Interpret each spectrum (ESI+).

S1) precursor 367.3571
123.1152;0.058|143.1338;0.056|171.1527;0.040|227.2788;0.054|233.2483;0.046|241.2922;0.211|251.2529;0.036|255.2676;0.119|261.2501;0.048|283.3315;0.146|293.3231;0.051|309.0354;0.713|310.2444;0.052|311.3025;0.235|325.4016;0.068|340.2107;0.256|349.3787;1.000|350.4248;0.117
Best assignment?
Best ion formula, uncertain: C24H47O2+. Much of the strong signal is not assigned to this ion. tR 2509 s.

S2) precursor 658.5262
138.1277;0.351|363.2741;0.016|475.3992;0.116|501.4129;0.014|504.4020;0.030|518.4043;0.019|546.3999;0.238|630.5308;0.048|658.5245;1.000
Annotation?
Losses from the precursor: CO to 630.5308. Formula candidates: C37H72NO8+, score 0.51. Top candidate: [M+H]+ of C37H71NO8. Under C37H72NO8+: main product ions: 630.5308 C36H72NO7+, 546.3999 C29H56NO8+, 518.4043 C28H56NO7+, 475.3992 C27H55O6+, 363.2741 C19H39O6+, 138.1277 C9H16N+. tR 2478 s.

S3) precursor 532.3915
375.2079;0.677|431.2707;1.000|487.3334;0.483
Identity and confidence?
Losses from the precursor: C2H7N to 487.3334. Formula candidates: C32H55NO3P+, score 0.22. tR 2499 s.

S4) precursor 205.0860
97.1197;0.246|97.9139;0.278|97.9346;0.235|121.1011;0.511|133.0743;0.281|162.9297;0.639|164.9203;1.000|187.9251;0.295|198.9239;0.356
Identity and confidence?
Likely inorganic or metal-containing ion. A better scan would help confirm this. (p = 0.78). tR 2572 s.

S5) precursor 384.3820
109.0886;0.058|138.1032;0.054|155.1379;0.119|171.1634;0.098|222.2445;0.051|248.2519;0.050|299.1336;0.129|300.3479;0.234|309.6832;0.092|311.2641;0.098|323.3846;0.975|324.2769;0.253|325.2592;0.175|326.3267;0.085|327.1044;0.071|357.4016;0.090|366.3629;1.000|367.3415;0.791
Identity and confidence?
Best ion formula, uncertain: C24H50NO2+. A better scan would help confirm this. Much of the strong signal is not assigned to this ion. tR 2491 s.

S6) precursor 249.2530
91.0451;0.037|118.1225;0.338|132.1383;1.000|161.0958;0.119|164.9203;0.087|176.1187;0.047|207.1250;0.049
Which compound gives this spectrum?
By mass alone: 132.1383 C7H18NO+, 118.1225 C6H16NO+. tR 2453 s.

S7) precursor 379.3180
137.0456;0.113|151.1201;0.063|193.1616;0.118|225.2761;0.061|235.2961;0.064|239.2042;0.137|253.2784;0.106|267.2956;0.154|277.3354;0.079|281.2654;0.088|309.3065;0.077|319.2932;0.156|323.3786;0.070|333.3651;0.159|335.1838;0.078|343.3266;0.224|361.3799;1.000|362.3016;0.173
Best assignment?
By mass alone: 137.0456 C5H5N4O+. tR 2508 s.

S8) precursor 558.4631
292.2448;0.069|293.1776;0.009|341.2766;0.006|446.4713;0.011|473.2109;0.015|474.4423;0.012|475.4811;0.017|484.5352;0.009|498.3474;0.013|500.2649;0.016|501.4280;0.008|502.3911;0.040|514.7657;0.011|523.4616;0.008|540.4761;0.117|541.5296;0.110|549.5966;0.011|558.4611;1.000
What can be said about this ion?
The ion is C34H60N3O3+. A better scan would help confirm this. tR 2528 s.

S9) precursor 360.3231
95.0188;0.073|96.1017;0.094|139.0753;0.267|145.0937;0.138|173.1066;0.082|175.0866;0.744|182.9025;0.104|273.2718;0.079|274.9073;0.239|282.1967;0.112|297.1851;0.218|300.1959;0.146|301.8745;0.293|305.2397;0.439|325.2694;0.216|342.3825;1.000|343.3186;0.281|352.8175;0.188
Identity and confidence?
Best ion formula, uncertain: C22H43NNaO+. Another ion of the same compound would help confirm this. tR 2431 s.

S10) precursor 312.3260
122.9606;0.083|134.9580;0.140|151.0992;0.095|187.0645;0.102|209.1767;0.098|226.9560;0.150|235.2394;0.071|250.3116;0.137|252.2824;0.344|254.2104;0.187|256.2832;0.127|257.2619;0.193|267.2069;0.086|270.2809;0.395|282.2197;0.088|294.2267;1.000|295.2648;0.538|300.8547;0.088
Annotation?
Best ion formula, uncertain: C20H42NO+. A better scan would help confirm this. Much of the strong signal is not assigned to this ion. tR 2553 s.

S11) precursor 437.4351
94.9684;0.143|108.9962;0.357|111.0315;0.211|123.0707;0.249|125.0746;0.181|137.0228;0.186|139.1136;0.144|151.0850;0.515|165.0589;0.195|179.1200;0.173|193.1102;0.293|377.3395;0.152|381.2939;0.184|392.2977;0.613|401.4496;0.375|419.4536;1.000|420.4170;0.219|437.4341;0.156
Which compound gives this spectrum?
The ion is C29H57O2+. A better scan would help confirm this. Much of the strong signal is not assigned to this ion. tR 2476 s.

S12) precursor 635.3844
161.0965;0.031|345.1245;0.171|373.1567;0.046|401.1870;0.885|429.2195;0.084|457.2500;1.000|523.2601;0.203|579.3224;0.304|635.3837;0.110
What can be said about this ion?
Losses from the precursor: C4H8 to 579.3224. Formula candidates: C39H56O5P+, score 0.23. tR 2518 s.

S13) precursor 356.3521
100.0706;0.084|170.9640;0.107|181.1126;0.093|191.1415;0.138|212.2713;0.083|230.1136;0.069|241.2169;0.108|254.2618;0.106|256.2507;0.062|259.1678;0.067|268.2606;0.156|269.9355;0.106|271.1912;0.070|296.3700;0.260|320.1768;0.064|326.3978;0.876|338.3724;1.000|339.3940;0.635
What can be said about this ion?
Best ion formula, uncertain: C22H46NO2+. tR 2568 s.

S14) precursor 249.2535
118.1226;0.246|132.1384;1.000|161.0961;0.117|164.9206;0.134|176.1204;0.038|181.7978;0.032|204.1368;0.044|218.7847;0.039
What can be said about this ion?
By mass alone: 132.1384 C7H18NO+, 118.1226 C6H16NO+. tR 2545 s.

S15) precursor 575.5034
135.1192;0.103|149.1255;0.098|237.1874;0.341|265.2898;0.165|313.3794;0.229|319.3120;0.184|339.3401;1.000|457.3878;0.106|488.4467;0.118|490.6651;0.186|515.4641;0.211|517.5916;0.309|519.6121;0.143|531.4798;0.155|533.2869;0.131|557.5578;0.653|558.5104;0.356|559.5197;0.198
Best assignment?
Best ion formula, uncertain: C37H67O4+. A better scan would help confirm this. Much of the strong signal is not assigned to this ion. tR 2562 s.

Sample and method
Organism or sample type: Homo sapiens
MS platform: LTQ Orbitrap Velos
Time: 0 h
Method: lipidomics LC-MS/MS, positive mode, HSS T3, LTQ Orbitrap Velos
Treatment: icMERS-CoV infection
Material: primary lung fibroblasts
Title: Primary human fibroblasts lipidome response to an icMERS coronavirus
